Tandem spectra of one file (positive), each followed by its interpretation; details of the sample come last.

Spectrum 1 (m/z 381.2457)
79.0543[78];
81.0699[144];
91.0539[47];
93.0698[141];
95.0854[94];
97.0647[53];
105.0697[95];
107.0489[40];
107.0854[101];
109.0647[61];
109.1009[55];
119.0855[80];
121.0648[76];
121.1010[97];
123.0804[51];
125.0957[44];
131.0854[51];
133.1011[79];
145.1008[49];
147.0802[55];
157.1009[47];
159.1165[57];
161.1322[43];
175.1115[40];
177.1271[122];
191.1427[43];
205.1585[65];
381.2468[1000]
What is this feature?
Ranked ion formulas (unconfirmed): C22H37O3S+, score 0.54. Assuming C22H37O3S+: main product ions: 205.1585 C14H21O+, 191.1427 C13H19O+, 177.1271 C12H17O+, 175.1115 C12H15O+, 161.1322 C12H17+, 159.1165 C12H15+, 157.1009 C12H13+, 147.0802 C10H11O+, 145.1008 C11H13+, 133.1011 C10H13+, 131.0854 C10H11+, 125.0957 C8H13O+, 123.0804 C8H11O+, 121.1010 C9H13+, 121.0648 C8H9O+, 119.0855 C9H11+, 109.1009 C8H13+, 109.0647 C7H9O+, 107.0854 C8H11+, 107.0489 C7H7O+, 105.0697 C8H9+, 97.0647 C6H9O+, 95.0854 C7H11+, 93.0698 C7H9+, 91.0539 C7H7+, 81.0699 C6H9+, 79.0543 C6H7+. Eluted at 498 s.

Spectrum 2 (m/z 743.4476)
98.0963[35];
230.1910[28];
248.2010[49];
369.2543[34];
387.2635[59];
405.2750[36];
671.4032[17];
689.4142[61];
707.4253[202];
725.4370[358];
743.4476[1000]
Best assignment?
Mass differences fit H2O to 725.4370, 2 H2O to 707.4253, 3 H2O to 689.4142. Ranked ion formulas (unconfirmed): C41H63N2O10+, score 0.70. The first would be C41H62N2O10 as [M+H]+. Assuming C41H63N2O10+: assigned ions: 725.4370 C41H61N2O9+, 707.4253 C41H59N2O8+, 689.4142 C41H57N2O7+, 671.4032 C41H55N2O6+, 405.2750 C23H37N2O4+, 387.2635 C23H35N2O3+, 369.2543 C23H33N2O2+, 248.2010 C16H26NO+, 98.0963 C6H12N+. Eluted at 500 s.

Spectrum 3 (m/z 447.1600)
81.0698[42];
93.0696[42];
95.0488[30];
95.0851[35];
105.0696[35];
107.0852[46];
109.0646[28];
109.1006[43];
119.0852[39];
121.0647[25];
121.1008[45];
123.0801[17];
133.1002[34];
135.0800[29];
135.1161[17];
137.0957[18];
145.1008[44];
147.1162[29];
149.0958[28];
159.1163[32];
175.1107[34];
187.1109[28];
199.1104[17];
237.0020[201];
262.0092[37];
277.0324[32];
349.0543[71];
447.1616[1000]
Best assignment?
Small ions: 159.1163 C12H15+, 149.0958 C10H13O+, 147.1162 C11H15+, 145.1008 C11H13+, 137.0957 C9H13O+, 135.1161 C10H15+, 135.0800 C9H11O+, 123.0801 C8H11O+, 121.1008 C9H13+, 121.0647 C8H9O+, 119.0852 C9H11+, 109.1006 C8H13+, 109.0646 C7H9O+, 107.0852 C8H11+, 105.0696 C8H9+, 95.0851 C7H11+, 95.0488 C6H7O+, 93.0696 C7H9+, 81.0698 C6H9+. Eluted at 500 s.

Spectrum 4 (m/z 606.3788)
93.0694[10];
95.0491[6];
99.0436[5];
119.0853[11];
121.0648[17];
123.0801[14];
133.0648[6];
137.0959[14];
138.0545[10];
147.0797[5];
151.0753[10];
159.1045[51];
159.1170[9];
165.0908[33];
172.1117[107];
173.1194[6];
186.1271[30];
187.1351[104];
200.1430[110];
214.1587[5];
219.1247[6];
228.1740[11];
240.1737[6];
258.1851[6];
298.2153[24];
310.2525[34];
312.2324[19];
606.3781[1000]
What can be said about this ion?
Ranked ion formulas (unconfirmed): C37H52NO6+, score 0.71. Assuming C37H52NO6+: fragments: 312.2324 C21H30NO+, 310.2525 C22H32N+, 298.2153 C20H28NO+, 258.1851 C17H24NO+, 240.1737 C17H22N+, 228.1740 C16H22N+, 214.1587 C15H20N+, 200.1430 C14H18N+, 186.1271 C13H16N+, 172.1117 C12H14N+, 165.0908 C10H13O2+, 159.1170 C12H15+, 151.0753 C9H11O2+, 147.0797 C10H11O+, 138.0545 C7H8NO2+, 137.0959 C9H13O+, 133.0648 C9H9O+, 123.0801 C8H11O+, 121.0648 C8H9O+, 119.0853 C9H11+, 99.0436 C5H7O2+, 95.0491 C6H7O+, 93.0694 C7H9+. Eluted at 501 s.

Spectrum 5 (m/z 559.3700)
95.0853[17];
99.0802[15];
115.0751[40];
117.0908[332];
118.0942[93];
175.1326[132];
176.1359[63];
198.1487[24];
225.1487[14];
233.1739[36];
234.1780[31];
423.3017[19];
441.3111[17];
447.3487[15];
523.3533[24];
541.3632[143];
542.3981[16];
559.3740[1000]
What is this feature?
Small ions: 117.0908 C6H13O2+, 115.0751 C6H11O2+. Eluted at 503 s.

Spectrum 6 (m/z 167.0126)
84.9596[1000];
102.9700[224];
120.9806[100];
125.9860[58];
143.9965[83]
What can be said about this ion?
Reads as inorganic or metal-containing ion. Eluted at 505 s.

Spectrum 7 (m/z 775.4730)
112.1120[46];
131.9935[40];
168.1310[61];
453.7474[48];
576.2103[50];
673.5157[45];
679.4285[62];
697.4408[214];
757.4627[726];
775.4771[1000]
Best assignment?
Mass differences fit H2O to 757.4627. Small ions: 112.1120 C7H14N+. Eluted at 506 s.

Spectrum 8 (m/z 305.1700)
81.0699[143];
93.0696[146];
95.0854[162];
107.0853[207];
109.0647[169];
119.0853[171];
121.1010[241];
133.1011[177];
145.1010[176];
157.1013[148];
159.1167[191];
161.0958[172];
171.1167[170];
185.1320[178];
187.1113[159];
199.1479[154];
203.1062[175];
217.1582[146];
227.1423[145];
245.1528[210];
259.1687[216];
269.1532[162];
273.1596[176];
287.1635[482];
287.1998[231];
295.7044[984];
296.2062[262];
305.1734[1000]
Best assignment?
Small ions: 171.1167 C13H15+, 159.1167 C12H15+, 157.1013 C12H13+, 145.1010 C11H13+, 133.1011 C10H13+, 121.1010 C9H13+, 119.0853 C9H11+, 109.0647 C7H9O+, 107.0853 C8H11+, 95.0854 C7H11+, 93.0696 C7H9+, 81.0699 C6H9+. Eluted at 507 s.

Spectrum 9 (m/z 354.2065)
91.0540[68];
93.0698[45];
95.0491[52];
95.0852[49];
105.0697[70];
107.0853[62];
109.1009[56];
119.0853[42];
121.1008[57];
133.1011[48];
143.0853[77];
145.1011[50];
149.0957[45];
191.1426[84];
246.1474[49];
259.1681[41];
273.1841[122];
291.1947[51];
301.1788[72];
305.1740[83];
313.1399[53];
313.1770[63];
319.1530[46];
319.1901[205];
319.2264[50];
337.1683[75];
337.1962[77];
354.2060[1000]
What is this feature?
Small ions: 149.0957 C10H13O+, 145.1011 C11H13+, 143.0853 C11H11+, 133.1011 C10H13+, 121.1008 C9H13+, 119.0853 C9H11+, 109.1009 C8H13+, 107.0853 C8H11+, 105.0697 C8H9+, 95.0852 C7H11+, 95.0491 C6H7O+, 93.0698 C7H9+, 91.0540 C7H7+. Commonly read as 91.0540 (benzyl or tropylium), though other structures fit. Eluted at 509 s.

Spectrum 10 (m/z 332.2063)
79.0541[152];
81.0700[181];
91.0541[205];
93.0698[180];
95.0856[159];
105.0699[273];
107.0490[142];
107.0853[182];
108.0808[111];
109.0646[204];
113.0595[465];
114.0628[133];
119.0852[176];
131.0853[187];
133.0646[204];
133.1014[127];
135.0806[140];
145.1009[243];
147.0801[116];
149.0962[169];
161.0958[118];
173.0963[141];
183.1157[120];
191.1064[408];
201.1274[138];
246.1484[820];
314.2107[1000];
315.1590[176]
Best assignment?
Small ions: 149.0962 C10H13O+, 135.0806 C9H11O+, 133.1014 C10H13+, 131.0853 C10H11+, 119.0852 C9H11+, 113.0595 C6H9O2+, 109.0646 C7H9O+, 108.0808 C7H10N+, 107.0853 C8H11+, 107.0490 C7H7O+, 105.0699 C8H9+, 95.0856 C7H11+, 93.0698 C7H9+, 91.0541 C7H7+, 81.0700 C6H9+, 79.0541 C6H7+. Commonly read as 91.0541 (benzyl or tropylium), though other structures fit. Eluted at 513 s.

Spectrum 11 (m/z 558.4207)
81.0701[57] C6H9+;
85.0285[56] C4H5O2+;
93.0701[55] C7H9+;
95.0856[53] C7H11+;
99.0805[59] C6H11O+;
101.0964[48] C6H13O+;
107.0856[65] C8H11+;
114.0553[61];
115.0752[215] C6H11O2+;
117.0908[1000] C6H13O2+;
145.1012[55] C11H13+;
175.1326[448] C9H19O3+;
233.1747[129] C12H25O4+;
291.2171[53] C15H31O5+;
447.3497[52]
Which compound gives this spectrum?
Tentatively PPG (9), CC(O)COC(C)COC(C)COC(C)COC(C)COC(C)COC(C)COC(C)COC(C)CO (C27H56O10, [M+NH4]+). Eluted at 514 s.
Candidates for C27H56O10 [M+NH4]+, with the chance of each: PPG (9), CC(O)COC(C)COC(C)COC(C)COC(C)COC(C)COC(C)COC(C)COC(C)CO (0.64) | not listed (0.36)

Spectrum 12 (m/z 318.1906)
95.0855[65] C7H11+;
113.0595[1000] C6H9O2+;
255.1746[56];
277.1405[88];
283.1328[79];
283.1683[149];
300.1646[82];
300.1985[78];
301.1432[136];
301.1792[251]
Annotation?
Likely formula C15H24O6 ([M+NH4]+, ion C15H28NO6+). A better scan would help confirm this. Eluted at 514 s.

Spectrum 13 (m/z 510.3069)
81.0700[273] C6H9+;
91.0542[203] C7H7+;
93.0697[400] C7H9+;
95.0853[261] C7H11+;
105.0697[313] C8H9+;
107.0855[397] C8H11+;
109.0648[152] C7H9O+;
109.1010[210] C8H13+;
119.0853[284] C9H11+;
121.0647[485] C8H9O+;
121.1013[180] C9H13+;
133.1011[267] C10H13+;
135.0801[370] C9H11O+;
145.1010[313] C11H13+;
147.0804[181] C10H11O+;
147.1168[189] C11H15+;
153.0908[281] C9H13O2+;
157.1010[164] C12H13+;
159.1165[306] C12H15+;
163.0755[156] C10H11O2+;
171.1168[163] C13H15+;
187.1118[177] C13H15O+;
205.1219[218] C13H17O2+;
438.2628[259] C27H36NO4+ (H8O4 lost);
456.2739[427] C27H38NO5+ (3 H2O lost);
474.2844[751] C27H40NO6+ (2 H2O lost);
492.2949[1000] C27H42NO7+ (H2O lost);
510.3080[585] C27H44NO8+ precursor
What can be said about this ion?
Likely formula C27H43NO8 ([M+H]+, ion C27H44NO8+). Eluted at 519 s.

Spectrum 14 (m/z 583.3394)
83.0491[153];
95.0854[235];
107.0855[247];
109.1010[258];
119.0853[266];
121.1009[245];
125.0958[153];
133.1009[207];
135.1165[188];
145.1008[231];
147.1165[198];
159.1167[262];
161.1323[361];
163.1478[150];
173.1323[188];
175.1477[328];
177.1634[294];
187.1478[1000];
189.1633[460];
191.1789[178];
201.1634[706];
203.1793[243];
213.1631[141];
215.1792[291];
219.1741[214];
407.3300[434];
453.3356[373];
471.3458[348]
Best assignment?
Small ions: 173.1323 C13H17+, 163.1478 C12H19+, 161.1323 C12H17+, 159.1167 C12H15+, 147.1165 C11H15+, 145.1008 C11H13+, 135.1165 C10H15+, 133.1009 C10H13+, 125.0958 C8H13O+, 121.1009 C9H13+, 119.0853 C9H11+, 109.1010 C8H13+, 107.0855 C8H11+, 95.0854 C7H11+, 83.0491 C5H7O+. Ranked ion formulas (unconfirmed): C31H52O8P+, score 0.44. Eluted at 519 s.

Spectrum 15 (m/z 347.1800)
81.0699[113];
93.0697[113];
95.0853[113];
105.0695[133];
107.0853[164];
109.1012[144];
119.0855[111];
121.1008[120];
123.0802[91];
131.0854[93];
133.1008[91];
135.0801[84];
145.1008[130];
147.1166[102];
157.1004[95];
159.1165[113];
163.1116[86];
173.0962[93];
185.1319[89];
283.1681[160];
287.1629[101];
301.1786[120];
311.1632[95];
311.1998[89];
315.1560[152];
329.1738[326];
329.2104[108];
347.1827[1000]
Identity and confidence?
Small ions: 163.1116 C11H15O+, 159.1165 C12H15+, 157.1004 C12H13+, 147.1166 C11H15+, 145.1008 C11H13+, 135.0801 C9H11O+, 133.1008 C10H13+, 131.0854 C10H11+, 123.0802 C8H11O+, 121.1008 C9H13+, 119.0855 C9H11+, 109.1012 C8H13+, 107.0853 C8H11+, 105.0695 C8H9+, 95.0853 C7H11+, 93.0697 C7H9+, 81.0699 C6H9+. Eluted at 522 s.

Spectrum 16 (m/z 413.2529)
79.0542[115] C6H7+;
81.0699[234] C6H9+;
83.0491[280] C5H7O+;
85.0284[800] C4H5O2+;
93.0697[364] C7H9+;
95.0490[246] C6H7O+;
95.0855[307] C7H11+;
105.0696[260] C8H9+;
107.0852[263] C8H11+;
109.0646[117] C7H9O+;
109.1010[310] C8H13+;
119.0854[263] C9H11+;
121.0648[188] C8H9O+;
121.1007[235] C9H13+;
131.0855[116] C10H11+;
133.1009[317] C10H13+;
145.1007[310] C11H13+;
147.1170[190] C11H15+;
157.1015[200] C12H13+;
159.1166[269] C12H15+;
171.1163[108] C13H15+;
175.1114[442] C12H15O+;
183.1165[115] C14H15+;
185.1324[112] C14H17+;
203.1060[123] C13H15O2+;
221.1162[1000] C13H17O3+ (C9H20O4 lost);
372.1849[282];
395.2442[621]
Identity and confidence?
Likely formula C22H36O7 ([M+H]+, ion C22H37O7+). Eluted at 524 s.

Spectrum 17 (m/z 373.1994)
81.0697[52] C6H9+;
83.0490[35] C5H7O+;
93.0697[54] C7H9+;
95.0490[37] C6H7O+;
95.0852[38] C7H11+;
105.0695[31] C8H9+;
107.0853[53] C8H11+;
109.0645[37] C7H9O+;
109.1009[36] C8H13+;
119.0849[48] C9H11+;
121.1010[43] C9H13+;
131.0853[36] C10H11+;
133.1011[38] C10H13+;
145.1009[45] C11H13+;
157.1010[34] C12H13+;
159.0803[33] C11H11O+;
159.1167[33] C12H15+;
173.0959[37] C12H13O+;
177.0894[31];
187.1119[32] C13H15O+ (C9H14O4 lost);
309.1831[39];
327.1946[69] C21H27O3+ (CH2O2 lost);
329.2074[116];
337.1790[36] C22H25O3+ (2 H2O lost);
355.1890[100] C22H27O4+ (H2O lost);
355.2256[39];
355.2574[59];
373.1985[1000] C22H29O5+ precursor
What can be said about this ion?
Ion formula C22H29O5+; adduct and structure open. A better scan would help confirm this. Eluted at 524 s.

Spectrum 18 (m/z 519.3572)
214.1585[176] C15H20N+;
229.1820[128] C16H23N+•;
256.2052[77] C18H26N+;
324.2675[43] C23H34N+ (C10H13NO3 lost);
475.3672[1000] C32H47N2O+ (CO2 lost);
519.3569[490] C33H47N2O3+ precursor
What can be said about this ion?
Likely formula C33H46N2O3 ([M+H]+, ion C33H47N2O3+). Eluted at 526 s.

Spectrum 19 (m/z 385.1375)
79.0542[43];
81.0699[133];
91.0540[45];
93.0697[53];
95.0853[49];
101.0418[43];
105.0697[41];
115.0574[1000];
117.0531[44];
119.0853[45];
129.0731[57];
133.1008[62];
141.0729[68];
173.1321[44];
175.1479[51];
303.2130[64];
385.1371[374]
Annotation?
Small ions: 133.1008 C10H13+, 93.0697 C7H9+, 81.0699 C6H9+. Eluted at 527 s.
